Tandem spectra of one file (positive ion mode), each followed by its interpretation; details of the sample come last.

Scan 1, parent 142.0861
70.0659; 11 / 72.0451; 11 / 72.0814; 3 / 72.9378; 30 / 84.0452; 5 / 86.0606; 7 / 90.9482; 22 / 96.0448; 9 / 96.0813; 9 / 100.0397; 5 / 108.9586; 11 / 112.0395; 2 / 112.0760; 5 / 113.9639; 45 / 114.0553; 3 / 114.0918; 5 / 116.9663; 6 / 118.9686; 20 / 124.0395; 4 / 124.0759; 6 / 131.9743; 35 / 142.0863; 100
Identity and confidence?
Best ion formula, uncertain: C7H12NO2+. Some main peaks are unassigned, so the spectrum may be mixed. Elutes at 42 s.

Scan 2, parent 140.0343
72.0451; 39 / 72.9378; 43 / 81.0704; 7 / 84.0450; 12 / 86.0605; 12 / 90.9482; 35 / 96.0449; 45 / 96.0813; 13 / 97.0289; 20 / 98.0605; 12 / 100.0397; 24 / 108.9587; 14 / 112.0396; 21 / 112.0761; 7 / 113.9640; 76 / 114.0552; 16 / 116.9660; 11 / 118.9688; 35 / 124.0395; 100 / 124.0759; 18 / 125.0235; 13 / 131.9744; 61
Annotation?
Best ion formula, uncertain: C6H6NO3+. A better scan would help confirm this. Some main peaks are unassigned, so the spectrum may be mixed. Elutes at 200 s.

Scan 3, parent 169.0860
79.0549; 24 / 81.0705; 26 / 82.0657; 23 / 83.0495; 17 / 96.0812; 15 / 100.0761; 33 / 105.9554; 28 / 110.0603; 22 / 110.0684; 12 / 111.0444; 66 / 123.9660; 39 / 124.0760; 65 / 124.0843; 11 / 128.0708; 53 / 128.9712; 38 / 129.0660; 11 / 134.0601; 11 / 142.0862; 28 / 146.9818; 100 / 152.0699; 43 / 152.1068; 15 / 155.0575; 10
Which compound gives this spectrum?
Ion formula C9H13O3+; adduct and structure open. Another ion of the same compound would help confirm this. Some main peaks are unassigned, so the spectrum may be mixed. Elutes at 277 s.

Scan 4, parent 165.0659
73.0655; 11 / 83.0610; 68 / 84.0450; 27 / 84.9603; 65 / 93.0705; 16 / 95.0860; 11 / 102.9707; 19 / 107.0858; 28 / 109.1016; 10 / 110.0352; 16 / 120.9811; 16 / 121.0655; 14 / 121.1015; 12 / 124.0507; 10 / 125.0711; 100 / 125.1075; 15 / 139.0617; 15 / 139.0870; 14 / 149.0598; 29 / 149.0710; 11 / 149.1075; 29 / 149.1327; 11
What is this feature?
Best ion formula, uncertain: C8H9N2O2+. Elutes at 202 s.

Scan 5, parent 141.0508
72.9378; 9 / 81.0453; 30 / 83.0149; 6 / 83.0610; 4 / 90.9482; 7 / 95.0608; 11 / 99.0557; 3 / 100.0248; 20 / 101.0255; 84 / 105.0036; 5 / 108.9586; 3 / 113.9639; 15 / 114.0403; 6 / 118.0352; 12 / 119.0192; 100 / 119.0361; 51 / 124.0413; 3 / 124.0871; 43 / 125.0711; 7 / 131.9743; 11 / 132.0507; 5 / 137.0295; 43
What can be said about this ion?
No formula scored well. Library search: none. Elutes at 51 s.

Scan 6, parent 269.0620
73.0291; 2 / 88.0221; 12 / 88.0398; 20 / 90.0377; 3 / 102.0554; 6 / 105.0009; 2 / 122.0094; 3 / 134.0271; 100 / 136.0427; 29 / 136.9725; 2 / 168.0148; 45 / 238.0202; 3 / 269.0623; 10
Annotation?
Tentatively CNC(CSSCC(NC)C(=O)O)C(=O)O (C8H16N2O4S2, [M+H]+). Estimated probability 0.64. Elutes at 68 s.
Candidates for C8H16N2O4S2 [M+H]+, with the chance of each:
CNC(CSSCC(NC)C(=O)O)C(=O)O: 0.64
something else: 0.36
Peak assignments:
88.0221: C3H6NS+
88.0398: C3H6NO2+
102.0554: C4H8NO2+
134.0271: C4H8NO2S+
136.0427: C4H10NO2S+
168.0148: C4H10NO2S2+
269.0623: C8H17N2O4S2+ (precursor)

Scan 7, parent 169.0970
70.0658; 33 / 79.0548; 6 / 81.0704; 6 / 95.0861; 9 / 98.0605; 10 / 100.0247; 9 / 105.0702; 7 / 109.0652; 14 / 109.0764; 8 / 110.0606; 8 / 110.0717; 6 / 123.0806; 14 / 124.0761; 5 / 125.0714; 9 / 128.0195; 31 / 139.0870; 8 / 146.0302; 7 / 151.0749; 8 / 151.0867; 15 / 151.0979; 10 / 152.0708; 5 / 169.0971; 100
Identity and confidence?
C8H13N2O2+; most likely C8H12N2O2 as [M+H]+. No structure assigned. Estimated probability 0.82. Elutes at 63 s.
Peak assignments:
70.0658: C4H8N+ (loss of C4H5NO2)
79.0548: C6H7+ (loss of C2H6N2O2)
81.0704: C6H9+ (loss of C2H4N2O2)
95.0861: C7H11+ (loss of CH2N2O2)
98.0605: C5H8NO+ (loss of C3H5NO)
109.0652: C7H9O+ (loss of CH4N2O)
109.0764: C6H9N2+ (loss of C2H4O2)
110.0606: C6H8NO+ (loss of C2H5NO)
124.0761: C7H10NO+ (loss of CH3NO)
125.0714: C6H9N2O+ (loss of C2H4O)
139.0870: C7H11N2O+ (loss of CH2O)
151.0867: C8H11N2O+ (loss of H2O)
152.0708: C8H10NO2+ (loss of NH3)
169.0971: C8H13N2O2+ (precursor)

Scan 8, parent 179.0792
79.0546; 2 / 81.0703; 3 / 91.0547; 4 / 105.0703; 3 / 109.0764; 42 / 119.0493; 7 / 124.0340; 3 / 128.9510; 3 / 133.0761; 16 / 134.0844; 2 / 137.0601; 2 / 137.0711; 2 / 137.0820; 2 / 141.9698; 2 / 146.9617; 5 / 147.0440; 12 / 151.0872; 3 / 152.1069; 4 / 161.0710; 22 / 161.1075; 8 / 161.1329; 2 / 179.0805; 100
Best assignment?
Ion formula C7H12N2NaO2+; adduct and structure open. Another ion of the same compound would help confirm this. Elutes at 197 s.

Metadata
Sample origin: Streptomyces scabies
MS platform: Q Exactive
Study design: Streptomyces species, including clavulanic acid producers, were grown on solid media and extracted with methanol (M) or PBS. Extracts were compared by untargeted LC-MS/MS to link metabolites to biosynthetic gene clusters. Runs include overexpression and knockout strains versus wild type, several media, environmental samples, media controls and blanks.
Medium: YMS
Extract: methanol
Genotype: wild type
Dataset: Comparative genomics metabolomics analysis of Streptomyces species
